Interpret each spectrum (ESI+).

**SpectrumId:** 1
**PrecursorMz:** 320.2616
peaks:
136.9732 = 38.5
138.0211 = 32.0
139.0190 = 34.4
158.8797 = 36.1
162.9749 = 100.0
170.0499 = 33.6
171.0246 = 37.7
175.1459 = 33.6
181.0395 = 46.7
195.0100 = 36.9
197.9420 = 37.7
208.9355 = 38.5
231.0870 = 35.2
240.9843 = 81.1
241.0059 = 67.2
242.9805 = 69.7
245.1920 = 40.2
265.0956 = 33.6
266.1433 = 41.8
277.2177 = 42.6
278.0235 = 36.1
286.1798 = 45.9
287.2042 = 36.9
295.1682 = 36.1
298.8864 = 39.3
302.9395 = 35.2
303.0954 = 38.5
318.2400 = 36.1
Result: Best ion formula, uncertain: C20H34NO2+. A better scan would help confirm this. It comes off at 5.8 min.

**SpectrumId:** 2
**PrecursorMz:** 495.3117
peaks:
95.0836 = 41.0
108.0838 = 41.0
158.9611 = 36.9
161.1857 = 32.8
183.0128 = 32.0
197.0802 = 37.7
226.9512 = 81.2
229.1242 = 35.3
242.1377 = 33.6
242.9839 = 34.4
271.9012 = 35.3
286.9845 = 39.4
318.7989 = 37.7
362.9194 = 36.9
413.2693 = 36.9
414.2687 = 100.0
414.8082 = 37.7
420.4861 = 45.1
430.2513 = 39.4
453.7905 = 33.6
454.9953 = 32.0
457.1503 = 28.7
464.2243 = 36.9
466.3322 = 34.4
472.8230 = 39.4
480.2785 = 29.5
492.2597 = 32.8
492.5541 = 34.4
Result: Best ion formula, uncertain: C29H44NaO5+. Another ion of the same compound would help confirm this. It comes off at 10.1 min.

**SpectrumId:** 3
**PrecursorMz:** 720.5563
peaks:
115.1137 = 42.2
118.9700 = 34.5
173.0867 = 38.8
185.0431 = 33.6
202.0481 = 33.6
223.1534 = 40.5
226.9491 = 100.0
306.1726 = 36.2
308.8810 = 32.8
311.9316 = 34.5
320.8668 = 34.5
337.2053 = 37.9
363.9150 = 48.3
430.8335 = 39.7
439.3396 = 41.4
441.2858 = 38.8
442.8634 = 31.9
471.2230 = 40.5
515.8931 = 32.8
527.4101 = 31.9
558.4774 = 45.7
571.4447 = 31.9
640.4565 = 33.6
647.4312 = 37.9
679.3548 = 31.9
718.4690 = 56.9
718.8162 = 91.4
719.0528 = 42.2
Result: Best ion formula, uncertain: C39H79NO8P+. It comes off at 10.8 min.

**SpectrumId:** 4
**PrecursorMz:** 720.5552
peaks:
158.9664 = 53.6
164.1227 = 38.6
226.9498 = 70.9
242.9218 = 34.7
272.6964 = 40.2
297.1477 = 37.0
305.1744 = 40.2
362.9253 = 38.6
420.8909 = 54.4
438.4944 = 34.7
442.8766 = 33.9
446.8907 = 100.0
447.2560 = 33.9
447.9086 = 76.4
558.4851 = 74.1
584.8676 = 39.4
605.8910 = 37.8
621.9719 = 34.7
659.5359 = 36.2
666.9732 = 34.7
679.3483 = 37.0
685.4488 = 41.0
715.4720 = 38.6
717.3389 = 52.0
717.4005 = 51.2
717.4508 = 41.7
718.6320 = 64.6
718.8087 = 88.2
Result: Best ion formula, uncertain: C39H79NO8P+. It comes off at 10.8 min.

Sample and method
Sample origin: Cyanobacteria
Mass spectrometer: maXis
Preparation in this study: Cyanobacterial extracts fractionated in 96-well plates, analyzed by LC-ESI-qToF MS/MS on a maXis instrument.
Method: LC-ESI-qToF MS/MS, maXis
Project: Cyanobacteria
MassIVE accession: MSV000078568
